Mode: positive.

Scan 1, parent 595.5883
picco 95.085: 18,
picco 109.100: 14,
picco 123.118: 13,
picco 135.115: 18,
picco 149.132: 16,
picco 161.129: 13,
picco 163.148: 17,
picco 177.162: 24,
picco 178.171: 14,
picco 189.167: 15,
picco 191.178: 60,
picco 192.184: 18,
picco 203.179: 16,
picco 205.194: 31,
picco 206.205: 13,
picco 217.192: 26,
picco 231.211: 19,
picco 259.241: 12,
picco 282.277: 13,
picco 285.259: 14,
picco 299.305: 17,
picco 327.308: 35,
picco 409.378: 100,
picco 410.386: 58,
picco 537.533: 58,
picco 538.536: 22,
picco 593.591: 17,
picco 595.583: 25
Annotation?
By mass alone: 163.148 C12H19+, 123.118 C9H15+. It comes off at 18.4 min.

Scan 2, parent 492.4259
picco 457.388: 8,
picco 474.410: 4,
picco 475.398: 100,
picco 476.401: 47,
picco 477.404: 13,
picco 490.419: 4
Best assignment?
Losses from the precursor: NH3 to 475.398. Ranked ion formulas (unconfirmed): C27H58NO6+ 0.67. Top candidate: [M+NH4]+ of C27H54O6. If C27H58NO6+: fragment formulas: 475.398 C27H55O6+, 474.410 C27H56NO5+, 457.388 C27H53O5+. It comes off at 19.4 min.

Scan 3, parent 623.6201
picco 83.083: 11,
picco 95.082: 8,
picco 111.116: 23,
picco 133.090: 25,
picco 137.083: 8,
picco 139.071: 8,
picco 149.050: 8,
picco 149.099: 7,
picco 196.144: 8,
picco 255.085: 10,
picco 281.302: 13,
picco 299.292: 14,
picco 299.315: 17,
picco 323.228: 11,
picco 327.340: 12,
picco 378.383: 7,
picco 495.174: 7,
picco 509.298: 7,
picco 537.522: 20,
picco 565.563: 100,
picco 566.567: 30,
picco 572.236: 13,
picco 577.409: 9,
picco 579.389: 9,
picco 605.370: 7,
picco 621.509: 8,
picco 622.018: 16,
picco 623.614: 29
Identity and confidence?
By mass alone: 111.116 C8H15+. Ranked ion formulas (unconfirmed): C43H79N2+ 0.10. It comes off at 19.9 min.

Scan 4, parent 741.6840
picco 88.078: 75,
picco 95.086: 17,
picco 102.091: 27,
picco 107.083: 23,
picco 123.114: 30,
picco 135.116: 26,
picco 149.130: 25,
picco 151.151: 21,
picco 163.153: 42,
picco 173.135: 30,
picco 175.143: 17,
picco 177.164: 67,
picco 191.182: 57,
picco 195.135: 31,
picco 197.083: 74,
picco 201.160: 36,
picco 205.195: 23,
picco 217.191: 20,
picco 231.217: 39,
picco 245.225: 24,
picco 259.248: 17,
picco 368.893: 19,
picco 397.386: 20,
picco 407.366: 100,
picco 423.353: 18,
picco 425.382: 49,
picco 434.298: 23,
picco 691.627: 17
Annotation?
No annotation. It comes off at 18.2 min.

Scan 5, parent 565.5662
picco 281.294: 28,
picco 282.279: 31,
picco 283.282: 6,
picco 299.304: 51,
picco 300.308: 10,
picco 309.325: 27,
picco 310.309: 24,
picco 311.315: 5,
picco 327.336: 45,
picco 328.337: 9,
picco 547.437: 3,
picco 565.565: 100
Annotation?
Likely N-[2-(hexadecanoylamino)ethyl]octadecanamide, CCCCCCCCCCCCCCCCCC(=O)NCCNC(=O)CCCCCCCCCCCCCCC or a close isomer (C36H72N2O2, [M+H]+). It comes off at 19.9 min.
Structure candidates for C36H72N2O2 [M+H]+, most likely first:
- N-[2-(hexadecanoylamino)ethyl]octadecanamide, CCCCCCCCCCCCCCCCCC(=O)NCCNC(=O)CCCCCCCCCCCCCCC: 0.71
- other: 0.29
Peak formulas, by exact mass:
- 565.565: precursor
- 327.336: C20H43N2O+
- 310.309: C20H40NO+
- 309.325: C20H41N2+
- 299.304: C18H39N2O+
- 282.279: C18H36NO+
- 281.294: C18H37N2+

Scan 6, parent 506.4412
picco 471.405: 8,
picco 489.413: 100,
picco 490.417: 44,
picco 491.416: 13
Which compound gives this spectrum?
Losses from the precursor: NH3 to 489.413. Ranked ion formulas (unconfirmed): C28H60NO6+ 0.85. Top candidate: [M+NH4]+ of C28H56O6. If C28H60NO6+: fragment formulas: 489.413 C28H57O6+, 471.405 C28H55O5+. It comes off at 19.0 min.

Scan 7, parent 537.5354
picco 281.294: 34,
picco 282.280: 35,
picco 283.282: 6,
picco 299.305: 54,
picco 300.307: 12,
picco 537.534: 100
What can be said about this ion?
Tentatively N-[2-(hexadecanoylamino)ethyl]hexadecanamide, CCCCCCCCCCCCCCCC(=O)NCCNC(=O)CCCCCCCCCCCCCCC or a related isomer (C34H68N2O2, [M+H]+). Class: Fatty Acyls. It comes off at 18.4 min.
Structure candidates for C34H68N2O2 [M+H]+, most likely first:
- N-[2-(hexadecanoylamino)ethyl]hexadecanamide, CCCCCCCCCCCCCCCC(=O)NCCNC(=O)CCCCCCCCCCCCCCC: 0.67
- other: 0.33
Peak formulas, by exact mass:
- 537.534: precursor
- 299.305: C18H39N2O+
- 282.280: C18H36NO+
- 281.294: C18H37N2+

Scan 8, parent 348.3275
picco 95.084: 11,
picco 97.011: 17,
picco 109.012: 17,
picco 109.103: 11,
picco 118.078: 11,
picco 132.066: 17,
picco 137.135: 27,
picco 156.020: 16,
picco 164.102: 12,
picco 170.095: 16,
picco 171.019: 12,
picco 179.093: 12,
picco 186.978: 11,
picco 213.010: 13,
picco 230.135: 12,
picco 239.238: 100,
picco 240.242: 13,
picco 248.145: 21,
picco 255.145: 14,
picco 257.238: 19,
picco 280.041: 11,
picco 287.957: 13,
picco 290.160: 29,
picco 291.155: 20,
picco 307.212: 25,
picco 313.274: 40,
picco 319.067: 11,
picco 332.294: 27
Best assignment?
Tentative composition C23H42NO+. Some main peaks are unassigned, so the spectrum may be mixed. It comes off at 18.2 min.

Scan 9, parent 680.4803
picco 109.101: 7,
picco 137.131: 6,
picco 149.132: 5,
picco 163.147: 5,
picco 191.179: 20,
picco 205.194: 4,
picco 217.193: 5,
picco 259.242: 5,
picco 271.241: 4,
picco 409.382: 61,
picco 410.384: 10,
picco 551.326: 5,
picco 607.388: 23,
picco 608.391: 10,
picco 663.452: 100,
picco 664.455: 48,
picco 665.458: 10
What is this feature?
Tentative composition C42H67NO4P+. It comes off at 19.3 min.
Peak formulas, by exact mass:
- 663.452: C42H64O4P+ (loss of NH3)
- 607.388: C38H56O4P+ (loss of C4H11N)
- 551.326: C34H48O4P+
- 409.382: C30H49+
- 271.241: C20H31+
- 259.242: C19H31+
- 217.193: C16H25+
- 205.194: C15H25+
- 191.179: C14H23+
- 163.147: C12H19+
- 149.132: C11H17+
- 137.131: C10H17+
- 109.101: C8H13+

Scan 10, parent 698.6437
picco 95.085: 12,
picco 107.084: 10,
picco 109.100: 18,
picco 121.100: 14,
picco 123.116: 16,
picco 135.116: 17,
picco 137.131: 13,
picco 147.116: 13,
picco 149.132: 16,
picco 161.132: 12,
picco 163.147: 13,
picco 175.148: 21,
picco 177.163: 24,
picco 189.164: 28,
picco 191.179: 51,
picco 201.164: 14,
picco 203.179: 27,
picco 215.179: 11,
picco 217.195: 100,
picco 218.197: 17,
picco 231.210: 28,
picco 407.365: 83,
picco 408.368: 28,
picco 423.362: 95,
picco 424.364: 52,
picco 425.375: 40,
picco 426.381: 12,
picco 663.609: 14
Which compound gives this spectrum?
Ion C46H84NO3+, likely [M+NH4]+ of C46H80O3; structure open. Class: Prenol lipids. It comes off at 18.9 min.
Structure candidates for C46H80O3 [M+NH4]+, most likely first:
- C=C(C)C1CCC2(C)CCC3(C)C(CCC4C5(C)C(OC(=O)CCCCCCCCCCCCCCC)CC(O)C(C)(C)C5CCC43C)C12: 0.08
- C=C(C)C1CCC2(C)C(OC(=O)CCCCCCCCCCCCCCC)CC3(C)C(CCC4C5(C)CCC(O)C(C)(C)C5CCC43C)C12: 0.04
- other: 0.88
Peak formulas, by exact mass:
- 663.609: C46H79O2+ (loss of H2O + NH3)
- 425.375: C30H49O+
- 231.210: C17H27+
- 217.195: C16H25+
- 215.179: C16H23+
- 203.179: C15H23+
- 201.164: C15H21+
- 191.179: C14H23+
- 189.164: C14H21+
- 177.163: C13H21+
- 175.148: C13H19+
- 163.147: C12H19+
- 161.132: C12H17+
- 149.132: C11H17+
- 147.116: C11H15+
- 137.131: C10H17+
- 135.116: C10H15+
- 123.116: C9H15+
- 121.100: C9H13+
- 109.100: C8H13+
- 107.084: C8H11+
- 95.085: C7H11+

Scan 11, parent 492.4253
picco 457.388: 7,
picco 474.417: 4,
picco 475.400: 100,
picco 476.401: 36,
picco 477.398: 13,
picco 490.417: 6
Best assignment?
Losses from the precursor: NH3 to 475.400. Ranked ion formulas (unconfirmed): C27H58NO6+ 0.89. If C27H58NO6+: fragments: 475.400 C27H55O6+, 474.417 C27H56NO5+, 457.388 C27H53O5+. It comes off at 19.9 min.

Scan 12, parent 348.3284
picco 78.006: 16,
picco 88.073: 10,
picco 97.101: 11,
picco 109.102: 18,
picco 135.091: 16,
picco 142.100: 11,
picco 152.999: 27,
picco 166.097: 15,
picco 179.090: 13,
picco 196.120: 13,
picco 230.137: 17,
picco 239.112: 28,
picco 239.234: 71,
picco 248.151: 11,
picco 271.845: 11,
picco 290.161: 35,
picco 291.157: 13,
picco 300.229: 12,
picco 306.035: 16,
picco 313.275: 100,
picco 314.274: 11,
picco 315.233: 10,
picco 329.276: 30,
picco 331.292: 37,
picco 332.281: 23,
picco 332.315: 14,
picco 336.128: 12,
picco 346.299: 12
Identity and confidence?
By mass alone: 109.102 C8H13+, 97.101 C7H13+. It comes off at 18.8 min.

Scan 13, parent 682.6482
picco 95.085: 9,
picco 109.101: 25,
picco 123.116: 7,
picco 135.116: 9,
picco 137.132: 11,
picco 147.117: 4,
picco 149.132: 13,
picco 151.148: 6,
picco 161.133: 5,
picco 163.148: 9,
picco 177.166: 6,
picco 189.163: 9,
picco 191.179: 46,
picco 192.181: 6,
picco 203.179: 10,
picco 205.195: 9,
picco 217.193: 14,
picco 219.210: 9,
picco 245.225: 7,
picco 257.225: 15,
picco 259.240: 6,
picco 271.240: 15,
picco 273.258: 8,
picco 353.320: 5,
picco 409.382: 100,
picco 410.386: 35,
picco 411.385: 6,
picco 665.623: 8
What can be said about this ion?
Ion C46H84NO2+, likely [M+NH4]+ of C46H80O2; structure open. This scan alone may not settle the call. It comes off at 18.2 min.
Peak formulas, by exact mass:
- 665.623: C46H81O2+ (loss of NH3)
- 409.382: C30H49+
- 353.320: C26H41+
- 273.258: C20H33+
- 271.240: C20H31+
- 259.240: C19H31+
- 257.225: C19H29+
- 245.225: C18H29+
- 219.210: C16H27+
- 217.193: C16H25+
- 205.195: C15H25+
- 203.179: C15H23+
- 191.179: C14H23+
- 189.163: C14H21+
- 163.148: C12H19+
- 161.133: C12H17+
- 151.148: C11H19+
- 149.132: C11H17+
- 147.117: C11H15+
- 137.132: C10H17+
- 135.116: C10H15+
- 123.116: C9H15+
- 109.101: C8H13+
- 95.085: C7H11+

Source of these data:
Source given for the study: eudicotyledons
Mass spectrometer: Maxis II q-TOF
Preparation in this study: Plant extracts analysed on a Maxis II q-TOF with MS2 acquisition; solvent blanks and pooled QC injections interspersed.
Material: trunk
Title: Various plant parts
